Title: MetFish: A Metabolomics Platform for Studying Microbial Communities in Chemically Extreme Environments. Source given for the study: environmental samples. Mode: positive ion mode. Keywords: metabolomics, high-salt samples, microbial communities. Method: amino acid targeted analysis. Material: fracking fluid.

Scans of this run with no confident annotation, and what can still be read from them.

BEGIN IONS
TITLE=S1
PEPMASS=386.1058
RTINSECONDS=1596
170.0968 401
171.1046 428
172.0760 380 C11H10NO+
174.0917 999
186.0916 217 C12H12NO+
202.0868 192 C12H12NO2+
203.0944 431 C12H13NO2+•
234.0587 350 C12H12NO2S+
371.0836 168 C19H17NO5S+•
386.1062 918 C20H20NO5S+ precursor
END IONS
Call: Ion C20H20NO5S+, likely [M+H]+ of C20H19NO5S; structure open. Class: Naphthalenes. (p = 0.84)

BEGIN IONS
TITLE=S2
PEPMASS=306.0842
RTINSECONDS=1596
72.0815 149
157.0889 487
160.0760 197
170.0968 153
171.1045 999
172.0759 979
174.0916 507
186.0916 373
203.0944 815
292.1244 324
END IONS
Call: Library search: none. No formula scored well. Fragments with one fitting formula: 72.0815 C4H10N+.

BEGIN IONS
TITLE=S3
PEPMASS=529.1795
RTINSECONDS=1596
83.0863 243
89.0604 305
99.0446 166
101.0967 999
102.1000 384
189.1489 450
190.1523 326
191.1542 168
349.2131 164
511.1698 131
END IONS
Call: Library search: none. No formula scored well. Losses from the precursor: H2O to 511.1698. Fragments with one fitting formula: 101.0967 C6H13O+, 99.0446 C5H7O2+, 89.0604 C4H9O2+, 83.0863 C6H11+. Possible markers: 89.0604 (polyethylene glycol unit).

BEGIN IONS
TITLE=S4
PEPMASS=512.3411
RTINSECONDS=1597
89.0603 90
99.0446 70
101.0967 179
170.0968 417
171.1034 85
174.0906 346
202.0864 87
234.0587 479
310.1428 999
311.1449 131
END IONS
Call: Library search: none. No formula scored well. Fragments with one fitting formula: 101.0967 C6H13O+, 99.0446 C5H7O2+, 89.0603 C4H9O2+.

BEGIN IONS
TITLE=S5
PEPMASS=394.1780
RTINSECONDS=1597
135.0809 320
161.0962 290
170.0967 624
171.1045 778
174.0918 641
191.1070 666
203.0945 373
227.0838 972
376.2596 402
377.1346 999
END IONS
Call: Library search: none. No formula scored well. Fragments with one fitting formula: 135.0809 C9H11O+.

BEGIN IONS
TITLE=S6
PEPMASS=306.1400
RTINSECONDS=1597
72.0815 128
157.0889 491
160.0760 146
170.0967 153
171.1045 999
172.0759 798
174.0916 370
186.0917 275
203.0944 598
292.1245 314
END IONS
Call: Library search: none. No formula scored well. Fragments with one fitting formula: 72.0815 C4H10N+.

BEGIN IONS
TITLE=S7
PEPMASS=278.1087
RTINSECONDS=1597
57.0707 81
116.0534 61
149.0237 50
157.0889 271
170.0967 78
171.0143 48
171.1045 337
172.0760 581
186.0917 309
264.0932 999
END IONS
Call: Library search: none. No formula scored well. Fragments with one fitting formula: 57.0707 C4H9+.

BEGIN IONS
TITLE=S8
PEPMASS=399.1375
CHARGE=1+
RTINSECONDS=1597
120.0813 229 C8H10N+
170.0967 408
171.1044 266
172.0760 573 C11H10NO+
174.0917 716
186.0919 184 C12H12NO+
234.0589 172 C12H12NO2S+
252.0692 228
296.2953 244
311.2949 999
END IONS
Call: The ion is C21H23N2O4S+. (p = 0.99)

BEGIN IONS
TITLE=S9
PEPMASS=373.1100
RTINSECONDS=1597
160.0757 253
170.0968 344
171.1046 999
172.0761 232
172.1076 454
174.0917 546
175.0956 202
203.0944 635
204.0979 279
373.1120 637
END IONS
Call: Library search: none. No formula scored well.

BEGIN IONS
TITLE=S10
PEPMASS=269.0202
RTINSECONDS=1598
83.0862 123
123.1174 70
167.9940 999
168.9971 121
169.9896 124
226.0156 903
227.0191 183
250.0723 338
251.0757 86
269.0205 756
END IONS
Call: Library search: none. No formula scored well. Losses from the precursor: HNCO to 226.0156.

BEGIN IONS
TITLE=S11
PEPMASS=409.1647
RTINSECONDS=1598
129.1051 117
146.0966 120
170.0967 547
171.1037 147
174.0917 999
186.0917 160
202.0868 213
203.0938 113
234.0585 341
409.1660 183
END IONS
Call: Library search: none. No formula scored well. Fragments with one fitting formula: 146.0966 C10H12N+.

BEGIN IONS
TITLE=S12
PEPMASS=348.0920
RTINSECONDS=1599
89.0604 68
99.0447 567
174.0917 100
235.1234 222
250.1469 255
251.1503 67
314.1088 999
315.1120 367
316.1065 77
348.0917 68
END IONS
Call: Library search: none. No formula scored well. Fragments with one fitting formula: 99.0447 C5H7O2+, 89.0604 C4H9O2+.

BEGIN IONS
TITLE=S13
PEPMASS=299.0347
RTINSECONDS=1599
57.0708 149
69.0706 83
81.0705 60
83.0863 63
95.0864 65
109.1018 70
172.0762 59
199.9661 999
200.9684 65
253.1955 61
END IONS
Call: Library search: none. No formula scored well. Fragments with one fitting formula: 95.0864 C7H11+, 83.0863 C6H11+, 81.0705 C6H9+, 69.0706 C5H9+, 57.0708 C4H9+.

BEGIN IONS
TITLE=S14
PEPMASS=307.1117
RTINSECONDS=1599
72.0815 123 C4H10N+
157.0890 623 C11H11N+•
160.0762 104 C10H10NO+
170.0967 182
171.1045 999
172.0760 660 C11H10NO+
172.1074 110
174.0917 226
203.0945 400 C12H13NO2+•
292.1245 348
END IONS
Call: Best ion formula, uncertain: C15H19N2O3S+. (p = 0.75)

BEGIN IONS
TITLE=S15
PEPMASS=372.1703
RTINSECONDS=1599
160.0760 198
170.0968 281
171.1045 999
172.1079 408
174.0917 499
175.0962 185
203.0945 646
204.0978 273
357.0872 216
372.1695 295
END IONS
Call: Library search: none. No formula scored well.

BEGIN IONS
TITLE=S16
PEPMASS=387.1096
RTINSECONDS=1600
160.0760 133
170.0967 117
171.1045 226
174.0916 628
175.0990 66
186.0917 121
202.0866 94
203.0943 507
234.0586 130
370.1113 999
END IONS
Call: Ion C20H20NO5S+, likely [M+H]+ of C20H19NO5S; structure open. What was isolated is the M+1 isotope of that ion. (p = 0.76)

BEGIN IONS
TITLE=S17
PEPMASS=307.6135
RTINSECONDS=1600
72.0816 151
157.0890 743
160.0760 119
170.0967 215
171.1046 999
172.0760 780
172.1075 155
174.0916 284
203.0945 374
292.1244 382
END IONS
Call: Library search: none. No formula scored well. Fragments with one fitting formula: 72.0816 C4H10N+.

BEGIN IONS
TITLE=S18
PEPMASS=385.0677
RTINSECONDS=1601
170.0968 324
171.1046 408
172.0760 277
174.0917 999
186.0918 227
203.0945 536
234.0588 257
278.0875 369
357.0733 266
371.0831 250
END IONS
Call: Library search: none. Ranked ion formulas (unconfirmed): C19H17N2O3S2+ 0.70; C18H13N2O8+ 0.27. If right, neutral C19H16N2O3S2, [M+H]+. If C19H17N2O3S2+: main product ions: 357.0733 C18H17N2O2S2+, 234.0588 C12H12NO2S+, 186.0918 C12H12NO+, 172.0760 C11H10NO+. Losses from the precursor: CO to 357.0733.

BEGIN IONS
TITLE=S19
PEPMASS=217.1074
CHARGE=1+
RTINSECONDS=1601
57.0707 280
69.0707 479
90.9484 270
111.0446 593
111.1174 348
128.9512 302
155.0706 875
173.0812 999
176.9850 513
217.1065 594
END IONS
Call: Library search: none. Ranked ion formulas (unconfirmed): C10H17O5+ 0.55. If right, neutral C10H16O5, [M+H]+. If C10H17O5+: peaks explained: 173.0812 C8H13O4+, 155.0706 C8H11O3+, 111.1174 C8H15+, 111.0446 C6H7O2+, 69.0707 C5H9+, 57.0707 C4H9+.

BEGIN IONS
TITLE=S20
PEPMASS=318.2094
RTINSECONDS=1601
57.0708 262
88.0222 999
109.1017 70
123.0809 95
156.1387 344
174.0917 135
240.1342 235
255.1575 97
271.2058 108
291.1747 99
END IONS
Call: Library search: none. Ranked ion formulas (unconfirmed): C16H32NO3S+ 0.67. If right, neutral C16H31NO3S, [M+H]+. If C16H32NO3S+: fragment formulas: 156.1387 C9H18NO+, 123.0809 C8H11O+, 109.1017 C8H13+, 88.0222 C3H6NS+, 57.0708 C4H9+.

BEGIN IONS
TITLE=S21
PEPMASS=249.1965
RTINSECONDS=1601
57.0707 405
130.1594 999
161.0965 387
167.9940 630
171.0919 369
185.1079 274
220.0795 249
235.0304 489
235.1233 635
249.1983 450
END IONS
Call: Best ion formula, uncertain: C15H25N2O+.

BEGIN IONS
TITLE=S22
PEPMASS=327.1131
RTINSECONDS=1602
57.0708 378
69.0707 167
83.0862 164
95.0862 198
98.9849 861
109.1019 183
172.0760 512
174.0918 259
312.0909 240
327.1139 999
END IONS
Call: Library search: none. No formula scored well. Fragments with one fitting formula: 109.1019 C8H13+, 95.0862 C7H11+, 83.0862 C6H11+, 69.0707 C5H9+, 57.0708 C4H9+.

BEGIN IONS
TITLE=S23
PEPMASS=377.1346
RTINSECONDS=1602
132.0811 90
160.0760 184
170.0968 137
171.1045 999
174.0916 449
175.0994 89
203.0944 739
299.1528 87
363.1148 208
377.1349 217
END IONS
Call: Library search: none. Ranked ion formulas (unconfirmed): C18H21N2O7+ 0.66. If right, neutral C18H20N2O7, [M+H]+. If C18H21N2O7+: fragment formulas: 160.0760 C10H10NO+, 132.0811 C9H10N+.

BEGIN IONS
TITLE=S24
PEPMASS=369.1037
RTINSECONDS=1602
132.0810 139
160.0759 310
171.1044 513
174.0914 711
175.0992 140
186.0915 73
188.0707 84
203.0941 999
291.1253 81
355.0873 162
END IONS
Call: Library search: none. No formula scored well. Fragments with one fitting formula: 132.0810 C9H10N+.

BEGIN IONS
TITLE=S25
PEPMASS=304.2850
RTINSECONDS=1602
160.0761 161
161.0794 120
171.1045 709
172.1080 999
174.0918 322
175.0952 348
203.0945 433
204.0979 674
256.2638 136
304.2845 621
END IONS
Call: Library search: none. No formula scored well.

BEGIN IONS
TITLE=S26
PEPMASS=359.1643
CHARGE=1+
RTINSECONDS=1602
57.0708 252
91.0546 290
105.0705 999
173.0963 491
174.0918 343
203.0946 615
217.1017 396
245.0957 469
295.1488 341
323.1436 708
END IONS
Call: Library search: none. Ranked ion formulas (unconfirmed): C16H27N2O5S+ 0.44. Losses from the precursor: 2 H2O to 323.1436, CH2O2 + H2O to 295.1488. Fragments with one fitting formula: 105.0705 C8H9+, 91.0546 C7H7+, 57.0708 C4H9+. Possible markers: 91.0546 (benzyl or tropylium).

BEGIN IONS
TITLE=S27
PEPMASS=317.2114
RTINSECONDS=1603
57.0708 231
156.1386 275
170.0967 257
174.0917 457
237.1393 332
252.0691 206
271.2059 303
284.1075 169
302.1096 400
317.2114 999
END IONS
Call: The ion is C20H29O3+.

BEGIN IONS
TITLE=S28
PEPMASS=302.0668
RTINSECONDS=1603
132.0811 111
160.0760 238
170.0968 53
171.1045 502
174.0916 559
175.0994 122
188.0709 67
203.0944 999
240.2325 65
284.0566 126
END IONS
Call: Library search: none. No formula scored well. Losses from the precursor: H2O to 284.0566. Fragments with one fitting formula: 132.0811 C9H10N+.

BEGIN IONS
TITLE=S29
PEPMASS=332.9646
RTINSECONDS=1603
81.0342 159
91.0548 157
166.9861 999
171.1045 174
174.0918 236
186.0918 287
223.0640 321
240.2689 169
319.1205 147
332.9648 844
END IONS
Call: Possibly a dimer of the ion at 166.9861. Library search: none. No formula scored well. Fragments with one fitting formula: 91.0548 C7H7+, 81.0342 C5H5O+. Possible markers: 91.0548 (benzyl or tropylium).

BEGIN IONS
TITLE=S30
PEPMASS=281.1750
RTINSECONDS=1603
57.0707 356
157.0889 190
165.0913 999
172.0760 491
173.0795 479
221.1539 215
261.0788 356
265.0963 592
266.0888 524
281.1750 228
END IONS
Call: Best ion formula, uncertain: C16H25O4+.

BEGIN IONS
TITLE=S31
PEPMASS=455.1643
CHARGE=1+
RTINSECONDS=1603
88.0222 146 C3H6NS+
151.9660 199 C2H2NO5S+
170.0968 331
171.1044 169
174.0917 999
202.0864 244 C12H12NO2+
203.0945 222 C12H13NO2+•
234.0588 311 C12H12NO2S+
252.0692 347 C12H14NO3S+
291.1164 223
END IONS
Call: Best ion formula, uncertain: C24H27N2O5S+. This ion alone may not settle the call. (p = 0.73)

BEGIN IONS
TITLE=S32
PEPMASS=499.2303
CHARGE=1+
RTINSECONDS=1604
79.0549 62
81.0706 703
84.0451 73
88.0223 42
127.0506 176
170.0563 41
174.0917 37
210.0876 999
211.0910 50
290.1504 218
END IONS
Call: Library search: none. No formula scored well. Fragments with one fitting formula: 127.0506 C5H7N2O2+, 84.0451 C4H6NO+, 81.0706 C6H9+, 79.0549 C6H7+.

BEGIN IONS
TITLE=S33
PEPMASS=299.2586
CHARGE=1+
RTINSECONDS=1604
57.0707 281 C4H9+
69.0707 391 C5H9+
83.0862 258 C6H11+
95.0861 241 C7H11+
97.1018 221 C7H13+
109.1017 232 C8H13+
172.0758 194
199.9661 999
252.0693 270
253.1956 202
END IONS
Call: The ion is C18H35O3+. (p = 0.91).
Ranked candidates for C18H34O3 [M+H]+: FA 18:1+1O, CCCCCCCCC1OC1CCCCCCCC(=O)O, p=0.30; 10-Oxooctadecanoic acid, CCCCCCCCC(=O)CCCCCCCCC(=O)O, p=0.04; not listed, p=0.66

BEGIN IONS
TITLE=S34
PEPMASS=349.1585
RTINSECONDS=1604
70.0659 364 C4H8N+
88.0222 205 C3H6NS+
170.0967 332
171.1044 193
172.0760 358 C11H10NO+
174.0917 566
234.0587 282 C12H12NO2S+
314.1086 235
316.1068 250
349.1586 999 C18H25N2O3S+ precursor
END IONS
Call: Ion C18H25N2O3S+, likely [M+H]+ of C18H24N2O3S; structure open. (p = 0.73)
